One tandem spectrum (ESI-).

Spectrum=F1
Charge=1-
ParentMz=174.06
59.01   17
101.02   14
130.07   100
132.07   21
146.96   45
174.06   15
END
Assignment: Ion C10H8NO2-, likely [M-H]- of C10H9NO2; structure open. Energy setting: 10.
Ranked candidates for C10H9NO2 [M-H]-: 16% Indole-3-acetic acid, O=C(O)Cc1c[nH]c2ccccc12; 84% none of these

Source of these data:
Species named by the depositors: Phyllostachys nigra var. henonis
Run details: treatment: Dry or no_treatment, 0d; organism: Phyllostachys nigra var. henonis; tissue: Dedifferentiated Cellular calli; genotype: wild-type; dev stage: Dedifferentiated cell
Project: The hormonome datasets from callus culture of Phyllostachys nigra.
